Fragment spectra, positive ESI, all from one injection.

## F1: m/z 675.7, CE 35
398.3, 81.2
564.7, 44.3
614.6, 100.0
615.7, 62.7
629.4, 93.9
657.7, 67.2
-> Reads as inorganic or metal-containing ion. Confidence 0.65. It comes off at 13.5 min.

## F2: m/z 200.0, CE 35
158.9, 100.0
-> Reads as inorganic or metal-containing ion. Confidence 0.65. It comes off at 17.9 min.

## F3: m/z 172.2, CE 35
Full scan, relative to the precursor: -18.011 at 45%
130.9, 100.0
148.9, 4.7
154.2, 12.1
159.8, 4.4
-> Best ion formula, uncertain: C10H22NO+. It comes off at 9.4 min.

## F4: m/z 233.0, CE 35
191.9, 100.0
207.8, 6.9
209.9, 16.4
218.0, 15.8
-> Reads as inorganic or metal-containing ion. Confidence 0.65. It comes off at 11.1 min.

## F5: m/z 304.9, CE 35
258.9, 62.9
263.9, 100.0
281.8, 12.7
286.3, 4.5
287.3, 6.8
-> Reads as inorganic or metal-containing ion. Confidence 0.65. The spectrum may be mixed. It comes off at 13.5 min.

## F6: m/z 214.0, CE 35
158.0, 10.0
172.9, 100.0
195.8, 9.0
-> Reads as inorganic or metal-containing ion. Confidence 0.65. The spectrum may be mixed. It comes off at 14.4 min.

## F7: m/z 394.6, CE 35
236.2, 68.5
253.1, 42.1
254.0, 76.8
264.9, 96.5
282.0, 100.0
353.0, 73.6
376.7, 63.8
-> Reads as inorganic or metal-containing ion. Confidence 0.65. The spectrum may be mixed. It comes off at 8.2 min.

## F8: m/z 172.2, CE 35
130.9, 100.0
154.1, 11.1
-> Best ion formula, uncertain: C10H22NO+. It comes off at 11.2 min.

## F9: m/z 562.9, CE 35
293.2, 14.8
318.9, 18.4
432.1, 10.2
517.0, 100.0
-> Reads as inorganic or metal-containing ion. Confidence 0.65. It comes off at 7.2 min.

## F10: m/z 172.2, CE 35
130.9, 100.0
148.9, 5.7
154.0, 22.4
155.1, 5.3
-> Best ion formula, uncertain: C10H22NO+. It comes off at 15.1 min.

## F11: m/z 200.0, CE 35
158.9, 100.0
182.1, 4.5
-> Reads as inorganic or metal-containing ion. Confidence 0.65. It comes off at 16.8 min.

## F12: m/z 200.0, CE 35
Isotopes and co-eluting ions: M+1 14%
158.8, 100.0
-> Reads as inorganic or metal-containing ion. Confidence 0.65. It comes off at 12.8 min.

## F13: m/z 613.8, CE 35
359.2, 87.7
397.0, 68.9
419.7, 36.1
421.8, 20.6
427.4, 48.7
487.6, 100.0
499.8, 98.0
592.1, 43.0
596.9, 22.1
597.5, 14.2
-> Reads as inorganic or metal-containing ion. Confidence 0.65. The spectrum may be mixed. It comes off at 11.9 min.

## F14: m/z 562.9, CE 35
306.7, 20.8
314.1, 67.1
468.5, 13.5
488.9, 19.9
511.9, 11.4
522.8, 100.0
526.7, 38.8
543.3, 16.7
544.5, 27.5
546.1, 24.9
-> Reads as inorganic or metal-containing ion. Confidence 0.65. It comes off at 12.2 min.

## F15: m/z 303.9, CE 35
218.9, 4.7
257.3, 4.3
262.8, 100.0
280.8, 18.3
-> Reads as inorganic or metal-containing ion. Confidence 0.65. The spectrum may be mixed. It comes off at 12.7 min.

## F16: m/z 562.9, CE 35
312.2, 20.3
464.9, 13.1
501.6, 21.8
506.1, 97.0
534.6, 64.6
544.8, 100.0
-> Reads as inorganic or metal-containing ion. Confidence 0.65. It comes off at 6.2 min.

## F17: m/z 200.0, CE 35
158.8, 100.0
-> Reads as inorganic or metal-containing ion. Confidence 0.65. It comes off at 10.7 min.

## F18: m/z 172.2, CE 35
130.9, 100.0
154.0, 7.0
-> Best ion formula, uncertain: C10H22NO+. It comes off at 12.9 min.

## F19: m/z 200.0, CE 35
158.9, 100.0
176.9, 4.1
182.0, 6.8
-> Reads as inorganic or metal-containing ion. Confidence 0.65. The spectrum may be mixed. It comes off at 18.3 min.

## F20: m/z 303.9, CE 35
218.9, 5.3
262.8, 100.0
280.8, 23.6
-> Reads as inorganic or metal-containing ion. Confidence 0.65. It comes off at 11.0 min.

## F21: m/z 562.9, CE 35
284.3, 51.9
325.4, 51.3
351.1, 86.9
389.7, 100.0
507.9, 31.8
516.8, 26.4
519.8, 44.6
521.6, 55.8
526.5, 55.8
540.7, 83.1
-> Reads as inorganic or metal-containing ion. Confidence 0.65. It comes off at 7.9 min.

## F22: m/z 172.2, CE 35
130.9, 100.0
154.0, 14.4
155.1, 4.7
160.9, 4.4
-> Best ion formula, uncertain: C10H22NO+. It comes off at 16.4 min.

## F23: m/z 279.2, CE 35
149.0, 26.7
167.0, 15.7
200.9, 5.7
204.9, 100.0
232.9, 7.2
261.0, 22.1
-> Best ion formula, uncertain: C16H23O4+. This spectrum alone may not be enough to confirm it. It comes off at 16.5 min.

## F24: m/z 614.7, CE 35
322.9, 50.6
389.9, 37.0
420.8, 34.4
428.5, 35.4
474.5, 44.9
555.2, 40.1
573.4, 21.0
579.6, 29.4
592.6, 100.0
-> Reads as inorganic or metal-containing ion. Confidence 0.65. It comes off at 9.6 min.

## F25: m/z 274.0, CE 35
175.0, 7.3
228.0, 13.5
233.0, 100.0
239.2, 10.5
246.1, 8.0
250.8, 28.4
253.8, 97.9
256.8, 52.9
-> Reads as inorganic or metal-containing ion. Confidence 0.65. It comes off at 9.5 min.

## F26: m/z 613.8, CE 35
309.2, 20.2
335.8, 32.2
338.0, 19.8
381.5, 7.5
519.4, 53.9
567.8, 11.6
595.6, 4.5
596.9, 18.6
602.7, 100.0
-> Reads as inorganic or metal-containing ion. Confidence 0.65. It comes off at 14.2 min.

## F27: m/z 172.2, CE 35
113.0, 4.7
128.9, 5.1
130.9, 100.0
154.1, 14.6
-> Best ion formula, uncertain: C10H22NO+. It comes off at 18.3 min.

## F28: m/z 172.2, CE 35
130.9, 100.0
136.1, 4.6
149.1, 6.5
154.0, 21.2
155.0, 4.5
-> Best ion formula, uncertain: C10H22NO+. The spectrum may be mixed. It comes off at 11.6 min.

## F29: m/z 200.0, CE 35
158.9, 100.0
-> Reads as inorganic or metal-containing ion. Confidence 0.65. The spectrum may be mixed. It comes off at 15.6 min.

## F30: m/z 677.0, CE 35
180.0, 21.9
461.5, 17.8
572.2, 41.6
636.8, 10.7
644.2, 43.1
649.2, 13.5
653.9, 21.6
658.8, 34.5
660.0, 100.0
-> Reads as inorganic or metal-containing ion. Confidence 0.65. It comes off at 13.2 min.

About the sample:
MS platform: LTQ-FT (Thermo Fisher Scientific)
This injection: blank or medium control
Title: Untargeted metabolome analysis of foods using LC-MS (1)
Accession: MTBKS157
